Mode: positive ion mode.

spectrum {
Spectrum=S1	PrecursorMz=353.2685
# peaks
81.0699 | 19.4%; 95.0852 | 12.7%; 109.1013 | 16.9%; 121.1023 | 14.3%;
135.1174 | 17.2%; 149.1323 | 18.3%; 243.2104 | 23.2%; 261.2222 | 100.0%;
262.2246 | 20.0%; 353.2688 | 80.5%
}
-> Ion formula C21H37O4+; adduct and structure open. It comes off at 380 s.

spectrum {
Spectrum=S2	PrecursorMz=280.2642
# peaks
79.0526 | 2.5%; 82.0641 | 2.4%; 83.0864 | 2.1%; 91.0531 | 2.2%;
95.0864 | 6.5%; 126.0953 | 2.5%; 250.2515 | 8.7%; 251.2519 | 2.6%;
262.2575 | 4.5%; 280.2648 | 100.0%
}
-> Best ion formula, uncertain: C18H34NO+. It comes off at 373 s.

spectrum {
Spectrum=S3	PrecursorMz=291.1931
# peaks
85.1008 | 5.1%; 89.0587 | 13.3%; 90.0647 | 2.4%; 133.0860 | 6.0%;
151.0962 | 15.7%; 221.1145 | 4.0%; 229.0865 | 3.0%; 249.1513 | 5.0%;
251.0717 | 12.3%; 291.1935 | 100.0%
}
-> Fragments with one fitting formula: 133.0860 C6H13O3+, 85.1008 C6H13+. Possible markers: 133.0860 (polyethylene glycol unit). No confident formula. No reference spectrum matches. It comes off at 405 s.

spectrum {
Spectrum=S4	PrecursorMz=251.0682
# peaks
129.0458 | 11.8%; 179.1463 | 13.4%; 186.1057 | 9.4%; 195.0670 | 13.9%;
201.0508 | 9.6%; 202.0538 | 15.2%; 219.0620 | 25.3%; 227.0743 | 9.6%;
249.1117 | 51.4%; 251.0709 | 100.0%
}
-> No confident formula. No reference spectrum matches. It comes off at 391 s.

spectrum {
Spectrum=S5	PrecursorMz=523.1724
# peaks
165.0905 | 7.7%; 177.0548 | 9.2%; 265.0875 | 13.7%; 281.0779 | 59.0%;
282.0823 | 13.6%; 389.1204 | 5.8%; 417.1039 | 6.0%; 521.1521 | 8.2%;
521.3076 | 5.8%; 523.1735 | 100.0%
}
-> Likely formula C30H28O7 ([M+Na]+, ion C30H28NaO7+). This scan alone may not settle the call. It comes off at 357 s.
Peaks: 523.1735 C30H28NaO7+ (precursor) | 281.0779 C15H14NaO4+ | 177.0548 C10H9O3+ | 165.0905 C10H13O2+

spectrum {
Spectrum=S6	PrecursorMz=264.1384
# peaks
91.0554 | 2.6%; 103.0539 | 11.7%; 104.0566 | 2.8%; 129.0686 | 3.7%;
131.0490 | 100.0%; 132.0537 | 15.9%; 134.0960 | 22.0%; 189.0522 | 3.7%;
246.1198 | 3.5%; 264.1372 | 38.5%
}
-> Ranked ion formulas (unconfirmed): C18H18NO+, score 0.84. Under C18H18NO+: fragment formulas: 134.0960 C9H12N+, 131.0490 C9H7O+, 103.0539 C8H7+. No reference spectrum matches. It comes off at 374 s.

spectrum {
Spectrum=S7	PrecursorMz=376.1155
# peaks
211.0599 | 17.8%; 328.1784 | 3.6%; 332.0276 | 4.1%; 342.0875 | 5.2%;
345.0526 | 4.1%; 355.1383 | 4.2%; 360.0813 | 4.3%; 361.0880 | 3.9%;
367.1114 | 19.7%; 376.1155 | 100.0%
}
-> Best ion formula, uncertain: C20H19NNaO5+. This scan alone may not settle the call. It comes off at 392 s.

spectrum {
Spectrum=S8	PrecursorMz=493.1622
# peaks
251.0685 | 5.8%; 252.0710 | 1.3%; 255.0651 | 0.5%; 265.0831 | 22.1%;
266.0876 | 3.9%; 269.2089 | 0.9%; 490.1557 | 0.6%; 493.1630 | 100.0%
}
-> Likely formula C29H26O6 ([M+Na]+, ion C29H26NaO6+). Likely class: Coumarins and derivatives. It comes off at 402 s.
Peaks: 493.1630 C29H26NaO6+ (precursor) | 265.0831 C15H14NaO3+ | 251.0685 C14H12NaO3+

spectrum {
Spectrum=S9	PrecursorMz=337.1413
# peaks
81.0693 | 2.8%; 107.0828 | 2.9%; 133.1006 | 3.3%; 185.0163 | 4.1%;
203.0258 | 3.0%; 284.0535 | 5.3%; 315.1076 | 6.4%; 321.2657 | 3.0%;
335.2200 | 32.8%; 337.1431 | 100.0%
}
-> Fragments with one fitting formula: 133.1006 C10H13+. No confident formula. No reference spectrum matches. It comes off at 369 s.

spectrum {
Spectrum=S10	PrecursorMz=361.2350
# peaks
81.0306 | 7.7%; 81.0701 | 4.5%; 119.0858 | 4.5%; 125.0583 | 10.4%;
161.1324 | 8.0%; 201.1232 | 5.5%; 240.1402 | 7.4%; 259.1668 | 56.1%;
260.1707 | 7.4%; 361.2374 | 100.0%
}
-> Fragments with one fitting formula: 161.1324 C12H17+, 119.0858 C9H11+, 81.0701 C6H9+. Ranked ion formulas (unconfirmed): C20H34NaO4+, score 0.09. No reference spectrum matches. It comes off at 389 s.

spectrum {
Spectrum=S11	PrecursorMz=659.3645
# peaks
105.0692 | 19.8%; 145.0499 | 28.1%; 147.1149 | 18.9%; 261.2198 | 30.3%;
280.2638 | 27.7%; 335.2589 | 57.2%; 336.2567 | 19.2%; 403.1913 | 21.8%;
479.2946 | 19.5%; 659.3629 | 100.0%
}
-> Best ion formula, uncertain: C33H55O13+. It comes off at 373 s.

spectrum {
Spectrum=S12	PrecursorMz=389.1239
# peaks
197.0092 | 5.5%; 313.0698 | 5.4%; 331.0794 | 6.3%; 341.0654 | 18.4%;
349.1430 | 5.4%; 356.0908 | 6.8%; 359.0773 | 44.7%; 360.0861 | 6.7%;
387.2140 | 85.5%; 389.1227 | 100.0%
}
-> Best ion formula, uncertain: C20H21O8+. This scan alone may not settle the call. It comes off at 366 s.

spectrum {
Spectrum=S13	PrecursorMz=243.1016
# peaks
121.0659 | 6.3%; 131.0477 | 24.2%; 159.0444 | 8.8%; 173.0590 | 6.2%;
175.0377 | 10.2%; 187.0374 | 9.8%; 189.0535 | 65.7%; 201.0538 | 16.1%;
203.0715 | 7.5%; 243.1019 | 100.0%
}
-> Ion formula C15H15O3+; adduct and structure open. This scan alone may not settle the call. It comes off at 391 s.

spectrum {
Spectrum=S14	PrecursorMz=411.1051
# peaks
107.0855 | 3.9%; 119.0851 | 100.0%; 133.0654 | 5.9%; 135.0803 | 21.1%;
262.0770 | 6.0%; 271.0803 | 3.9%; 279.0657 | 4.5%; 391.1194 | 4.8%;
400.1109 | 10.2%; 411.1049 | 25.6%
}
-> Best ion formula, uncertain: C20H20NaO8+. It comes off at 361 s.
Peaks: 411.1049 C20H20NaO8+ (precursor) | 279.0657 C17H11O4+ | 135.0803 C9H11O+ | 133.0654 C9H9O+ | 119.0851 C9H11+

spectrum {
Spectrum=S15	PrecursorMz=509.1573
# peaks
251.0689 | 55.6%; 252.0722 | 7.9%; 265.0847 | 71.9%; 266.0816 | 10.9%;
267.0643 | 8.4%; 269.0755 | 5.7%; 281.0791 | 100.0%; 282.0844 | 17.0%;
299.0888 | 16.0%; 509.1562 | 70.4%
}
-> Likely formula C29H26O7 ([M+Na]+, ion C29H26NaO7+). It comes off at 367 s.

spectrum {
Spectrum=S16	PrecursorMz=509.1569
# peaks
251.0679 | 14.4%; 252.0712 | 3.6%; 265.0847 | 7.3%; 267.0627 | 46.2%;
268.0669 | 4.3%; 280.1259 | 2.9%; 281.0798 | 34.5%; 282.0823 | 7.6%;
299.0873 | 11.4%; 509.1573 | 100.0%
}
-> Best ion formula, uncertain: C29H26NaO7+. It comes off at 390 s.
Peaks: 509.1573 C29H26NaO7+ (precursor) | 281.0798 C17H13O4+ | 267.0627 C14H12NaO4+ | 251.0679 C14H12NaO3+

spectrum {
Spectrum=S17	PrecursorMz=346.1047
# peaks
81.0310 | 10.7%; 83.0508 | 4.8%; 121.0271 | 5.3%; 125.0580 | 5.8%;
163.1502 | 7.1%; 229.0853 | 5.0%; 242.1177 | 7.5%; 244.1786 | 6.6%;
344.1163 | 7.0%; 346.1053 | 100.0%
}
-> Best ion formula, uncertain: C19H17NNaO4+. Another ion of the same compound would help confirm this. It comes off at 394 s.

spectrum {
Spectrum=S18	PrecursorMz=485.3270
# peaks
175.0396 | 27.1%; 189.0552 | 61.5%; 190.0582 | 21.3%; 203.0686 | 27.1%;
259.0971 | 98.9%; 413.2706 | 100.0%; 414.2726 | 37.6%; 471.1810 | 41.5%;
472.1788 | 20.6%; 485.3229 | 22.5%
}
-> Ion formula C30H45O5+; adduct and structure open. It comes off at 400 s.

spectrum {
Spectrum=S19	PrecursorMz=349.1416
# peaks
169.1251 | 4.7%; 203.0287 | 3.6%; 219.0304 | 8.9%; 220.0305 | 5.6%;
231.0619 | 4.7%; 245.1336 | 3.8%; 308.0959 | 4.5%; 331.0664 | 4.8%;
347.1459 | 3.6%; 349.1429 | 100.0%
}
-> Ion formula C20H22NaO4+; adduct and structure open. Another ion of the same compound would help confirm this. It comes off at 387 s.

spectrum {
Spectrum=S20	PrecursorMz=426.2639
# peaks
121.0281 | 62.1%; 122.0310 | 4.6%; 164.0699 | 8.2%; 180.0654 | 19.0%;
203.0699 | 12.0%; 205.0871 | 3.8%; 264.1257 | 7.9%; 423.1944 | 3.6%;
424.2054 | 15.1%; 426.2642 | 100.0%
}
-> Best ion formula, uncertain: C26H36NO4+. It comes off at 385 s.
Peaks: 426.2642 C26H36NO4+ (precursor) | 203.0699 C12H11O3+ | 180.0654 C9H10NO3+ | 164.0699 C9H10NO2+ | 121.0281 C7H5O2+

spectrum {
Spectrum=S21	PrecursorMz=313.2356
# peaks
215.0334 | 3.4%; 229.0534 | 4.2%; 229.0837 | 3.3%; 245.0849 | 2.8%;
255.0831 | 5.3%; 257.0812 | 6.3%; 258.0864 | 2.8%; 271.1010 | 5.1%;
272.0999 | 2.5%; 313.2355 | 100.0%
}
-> Ion formula C16H34NaO4+; adduct and structure open. Another ion of the same compound would help confirm this. It comes off at 400 s.

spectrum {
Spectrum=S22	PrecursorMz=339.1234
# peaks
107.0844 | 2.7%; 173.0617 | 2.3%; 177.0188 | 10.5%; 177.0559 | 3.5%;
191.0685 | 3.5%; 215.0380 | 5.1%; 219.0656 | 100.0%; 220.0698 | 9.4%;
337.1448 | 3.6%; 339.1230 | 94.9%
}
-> Likely formula C20H18O5 ([M+H]+, ion C20H19O5+). This scan alone may not settle the call. It comes off at 399 s.
Peaks: 339.1230 C20H19O5+ (precursor) | 219.0656 C12H11O4+ | 177.0188 C9H5O4+

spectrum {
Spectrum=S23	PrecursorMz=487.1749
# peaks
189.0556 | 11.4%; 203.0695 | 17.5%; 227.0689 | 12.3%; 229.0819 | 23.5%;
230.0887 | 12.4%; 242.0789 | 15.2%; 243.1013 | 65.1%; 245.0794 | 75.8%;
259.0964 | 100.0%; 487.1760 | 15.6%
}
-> Best ion formula, uncertain: C29H27O7+. Another ion of the same compound would help confirm this. It comes off at 390 s.
Peaks: 487.1760 C29H27O7+ (precursor) | 259.0964 C15H15O4+ | 243.1013 C15H15O3+ | 242.0789 C11H14O6+• | 203.0695 C12H11O3+

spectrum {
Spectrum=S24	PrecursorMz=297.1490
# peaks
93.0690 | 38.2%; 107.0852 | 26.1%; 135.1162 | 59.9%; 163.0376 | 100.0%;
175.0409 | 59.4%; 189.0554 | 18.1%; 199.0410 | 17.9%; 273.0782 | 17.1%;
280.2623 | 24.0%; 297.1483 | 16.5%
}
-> Ion formula C19H21O3+; adduct and structure open. This scan alone may not settle the call. It comes off at 368 s.

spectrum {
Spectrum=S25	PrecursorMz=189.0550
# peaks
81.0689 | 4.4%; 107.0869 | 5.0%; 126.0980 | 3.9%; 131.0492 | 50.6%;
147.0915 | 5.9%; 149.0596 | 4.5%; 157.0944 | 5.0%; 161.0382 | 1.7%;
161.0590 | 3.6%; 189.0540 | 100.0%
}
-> Best ion formula, uncertain: C11H9O3+. It comes off at 378 s.
Peaks: 189.0540 C11H9O3+ (precursor) | 161.0590 C10H9O2+ loss of CO | 131.0492 C9H7O+ loss of C2H2O2
Chance of each structure for C11H8O3 [M+H]+: 10% 1-benzofuran-3-yl(oxiran-2-yl)methanone, O=C(c1coc2ccccc12)C1CO1 | 90% not listed

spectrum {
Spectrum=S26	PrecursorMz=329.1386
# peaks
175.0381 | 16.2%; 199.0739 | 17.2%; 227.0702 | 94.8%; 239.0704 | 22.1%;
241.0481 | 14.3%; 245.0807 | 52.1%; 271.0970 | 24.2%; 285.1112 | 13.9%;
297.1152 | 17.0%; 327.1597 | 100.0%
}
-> Best ion formula, uncertain: C19H21O5+. It comes off at 392 s.
Peaks: 285.1112 C17H17O4+ loss of C2H4O | 271.0970 C16H15O4+ loss of C3H6O | 245.0807 C14H13O4+ loss of C5H8O | 239.0704 C15H11O3+ loss of C4H10O2 | 227.0702 C14H11O3+ | 175.0381 C10H7O3+

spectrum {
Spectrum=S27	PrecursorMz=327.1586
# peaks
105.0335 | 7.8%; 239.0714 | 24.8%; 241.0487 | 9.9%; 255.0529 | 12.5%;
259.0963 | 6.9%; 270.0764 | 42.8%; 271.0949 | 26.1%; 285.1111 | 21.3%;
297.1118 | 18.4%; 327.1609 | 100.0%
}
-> Precursor loses C3H6 to 285.1111, C4H8 to 271.0949, C5H8 to 259.0963. No confident formula. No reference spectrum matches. It comes off at 371 s.

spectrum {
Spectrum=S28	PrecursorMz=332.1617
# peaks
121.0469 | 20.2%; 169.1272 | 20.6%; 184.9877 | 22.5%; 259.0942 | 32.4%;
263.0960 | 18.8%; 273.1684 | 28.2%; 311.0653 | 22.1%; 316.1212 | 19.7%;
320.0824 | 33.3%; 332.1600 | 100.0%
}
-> Best ion formula, uncertain: C20H23NNaO2+. Another ion of the same compound would help confirm this. It comes off at 395 s.

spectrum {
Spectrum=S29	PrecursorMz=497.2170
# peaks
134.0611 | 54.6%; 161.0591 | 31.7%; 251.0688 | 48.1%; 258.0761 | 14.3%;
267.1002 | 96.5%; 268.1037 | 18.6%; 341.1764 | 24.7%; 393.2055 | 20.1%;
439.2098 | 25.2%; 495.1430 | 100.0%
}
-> Best ion formula, uncertain: C28H33O8+. It comes off at 377 s.

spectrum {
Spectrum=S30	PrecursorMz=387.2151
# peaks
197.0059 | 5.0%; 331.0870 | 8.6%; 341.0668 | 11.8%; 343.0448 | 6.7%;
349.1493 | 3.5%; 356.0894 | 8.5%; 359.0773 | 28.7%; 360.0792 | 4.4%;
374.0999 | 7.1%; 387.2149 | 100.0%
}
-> Best ion formula, uncertain: C21H32NaO5+. This scan alone may not settle the call. It comes off at 367 s.

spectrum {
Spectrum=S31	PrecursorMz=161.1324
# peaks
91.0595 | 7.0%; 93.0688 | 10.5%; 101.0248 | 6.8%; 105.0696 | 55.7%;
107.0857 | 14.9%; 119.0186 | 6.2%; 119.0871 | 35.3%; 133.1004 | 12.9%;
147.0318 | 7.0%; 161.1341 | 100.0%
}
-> Precursor loses C2H4 to 133.1004, C4H8 to 105.0696, C5H8 to 93.0688. Fragments with one fitting formula: 107.0857 C8H11+, 105.0696 C8H9+. No confident formula. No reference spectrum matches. It comes off at 389 s.

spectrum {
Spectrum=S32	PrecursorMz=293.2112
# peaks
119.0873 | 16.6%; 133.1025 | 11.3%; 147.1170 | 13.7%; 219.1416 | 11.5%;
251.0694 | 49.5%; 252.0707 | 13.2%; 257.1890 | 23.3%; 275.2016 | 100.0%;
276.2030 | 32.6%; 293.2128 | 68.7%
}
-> Precursor loses 2 H2O to 257.1890. Fragments with one fitting formula: 147.1170 C11H15+. No confident formula. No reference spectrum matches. It comes off at 386 s.

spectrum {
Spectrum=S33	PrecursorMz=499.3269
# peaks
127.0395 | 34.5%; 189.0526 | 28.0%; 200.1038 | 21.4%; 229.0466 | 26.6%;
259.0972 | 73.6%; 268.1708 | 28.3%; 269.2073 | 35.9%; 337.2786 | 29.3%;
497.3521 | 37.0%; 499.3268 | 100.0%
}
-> Best ion formula, uncertain: C27H47O8+. This scan alone may not settle the call. It comes off at 397 s.

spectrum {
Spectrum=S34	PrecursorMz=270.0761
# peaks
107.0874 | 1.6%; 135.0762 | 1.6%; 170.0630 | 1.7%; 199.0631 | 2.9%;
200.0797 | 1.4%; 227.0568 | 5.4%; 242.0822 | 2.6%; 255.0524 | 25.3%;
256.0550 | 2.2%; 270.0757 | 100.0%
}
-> Likely formula C15H11NO4 ([M+H]+, ion C15H12NO4+). This scan alone may not settle the call. It comes off at 368 s.
Peaks: 270.0757 C15H12NO4+ (precursor) | 255.0524 C14H9NO4+• | 227.0568 C13H9NO3+• | 199.0631 C12H9NO2+•

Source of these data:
Species: Citrus sinensis
Acquired on: maXis 4G
Preparation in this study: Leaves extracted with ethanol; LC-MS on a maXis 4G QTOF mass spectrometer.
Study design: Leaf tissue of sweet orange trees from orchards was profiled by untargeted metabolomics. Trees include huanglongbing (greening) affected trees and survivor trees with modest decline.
Extract: ethanol
Method: maXis 4G LC-MS
Material: leaf
Dataset: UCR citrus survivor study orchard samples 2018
